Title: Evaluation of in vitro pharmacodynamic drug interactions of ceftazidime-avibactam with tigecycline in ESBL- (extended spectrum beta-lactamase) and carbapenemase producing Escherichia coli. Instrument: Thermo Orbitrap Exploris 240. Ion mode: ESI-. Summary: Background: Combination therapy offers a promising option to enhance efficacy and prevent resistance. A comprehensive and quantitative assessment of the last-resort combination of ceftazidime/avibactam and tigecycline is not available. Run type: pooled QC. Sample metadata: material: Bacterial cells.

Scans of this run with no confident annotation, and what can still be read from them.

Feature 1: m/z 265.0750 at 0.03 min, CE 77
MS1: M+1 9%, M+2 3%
major: 59.014 [C2H3O2-] / 96.960 [HO4S-] | minor: 79.958 / 85.030 [C4H5O2-] / 123.028 [C7H7S-] / 149.187
Annotation: Ion formula probably C10H17O6S-. This scan alone may not settle the call. Confidence 0.79.

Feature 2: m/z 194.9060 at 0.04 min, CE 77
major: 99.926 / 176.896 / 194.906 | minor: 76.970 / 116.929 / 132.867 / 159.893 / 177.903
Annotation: Reads as inorganic or metal-containing ion. Confidence 0.80.

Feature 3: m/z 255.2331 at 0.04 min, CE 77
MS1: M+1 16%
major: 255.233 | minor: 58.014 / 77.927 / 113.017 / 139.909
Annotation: Ion formula C16H31O2-; adduct and structure open.

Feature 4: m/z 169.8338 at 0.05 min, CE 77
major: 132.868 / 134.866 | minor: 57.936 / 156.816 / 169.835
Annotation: Reads as inorganic or metal-containing ion. Confidence 0.65.

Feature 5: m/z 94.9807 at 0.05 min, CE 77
major: 76.970 [CHO2S- loss of H2O] / 94.981 [precursor] | minor: 41.999 / 59.967 / 93.116
Annotation: Ion CH3O3S-, likely [M-H]- of CH4O3S; structure open. This scan alone may not settle the call. Confidence 0.78.
Structure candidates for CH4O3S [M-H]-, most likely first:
  Methanesulfonic acid, CS(=O)(=O)O (0.29)
  C=S(=O)(O)O (0.04)
  not listed (0.67)

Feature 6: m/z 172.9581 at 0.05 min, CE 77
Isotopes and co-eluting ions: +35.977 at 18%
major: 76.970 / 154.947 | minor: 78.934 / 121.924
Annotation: Reads as inorganic or metal-containing ion. Confidence 0.65.

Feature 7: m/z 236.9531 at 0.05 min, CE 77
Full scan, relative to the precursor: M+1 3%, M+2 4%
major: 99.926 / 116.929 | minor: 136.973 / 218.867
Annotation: Reads as inorganic or metal-containing ion. This scan alone may not settle the call. Confidence 0.78.

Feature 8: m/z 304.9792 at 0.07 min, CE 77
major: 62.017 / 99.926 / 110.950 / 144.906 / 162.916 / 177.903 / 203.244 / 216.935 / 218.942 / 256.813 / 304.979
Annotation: Reads as inorganic or metal-containing ion. Confidence 0.80.

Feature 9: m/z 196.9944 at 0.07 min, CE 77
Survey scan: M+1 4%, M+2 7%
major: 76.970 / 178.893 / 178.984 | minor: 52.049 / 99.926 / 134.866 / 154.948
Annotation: Reads as inorganic or metal-containing ion. Confidence 0.80.

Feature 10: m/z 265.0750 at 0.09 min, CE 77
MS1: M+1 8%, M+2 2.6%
major: 59.014 [C2H3O2-] / 96.960 [HO4S-] | minor: 79.958 / 85.030 [C4H5O2-] / 195.787
Annotation: Ion formula probably C10H17O6S-. This scan alone may not settle the call. Confidence 0.87.

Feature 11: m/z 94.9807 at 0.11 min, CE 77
major: 76.970 [CHO2S- loss of H2O] / 94.981 [precursor] | minor: 41.999 / 59.968 / 68.014
Annotation: Ion formula CH3O3S-; adduct and structure open. This scan alone may not settle the call. Confidence 0.98.
Structure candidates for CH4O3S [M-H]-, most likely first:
  Methanesulfonic acid, CS(=O)(=O)O (0.26)
  C=S(=O)(O)O (0.04)
  hydroxymethanesulfinic acid, O=S(O)CO (0.03)
  not listed (0.67)

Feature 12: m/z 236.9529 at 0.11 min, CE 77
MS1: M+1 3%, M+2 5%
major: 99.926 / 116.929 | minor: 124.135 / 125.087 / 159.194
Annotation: Reads as inorganic or metal-containing ion. Confidence 0.65.

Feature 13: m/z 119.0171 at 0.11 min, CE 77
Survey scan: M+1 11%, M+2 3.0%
major: 76.970 [CHO2S- loss of C3H6] / 119.017 [precursor] | minor: 59.968 / 60.975 [CHOS- loss of C3H6O] / 101.007 [C4H5OS- loss of H2O]
Annotation: Ion formula probably C4H7O2S-. Class: Sulfonyls. Confidence 0.51.

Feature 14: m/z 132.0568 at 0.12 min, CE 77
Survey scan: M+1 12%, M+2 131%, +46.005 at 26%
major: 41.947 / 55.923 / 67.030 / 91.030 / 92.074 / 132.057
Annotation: Ion C7H6N3-, likely [M-H]- of C7H7N3; structure open.

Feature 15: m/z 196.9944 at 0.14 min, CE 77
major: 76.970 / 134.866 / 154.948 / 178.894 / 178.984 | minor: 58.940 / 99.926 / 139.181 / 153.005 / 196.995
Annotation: Reads as inorganic or metal-containing ion. Confidence 0.80. The spectrum may be mixed.

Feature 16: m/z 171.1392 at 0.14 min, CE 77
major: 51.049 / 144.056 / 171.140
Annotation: Ion formula C10H19O2-; adduct and structure open. This scan alone may not settle the call. The spectrum may be mixed.
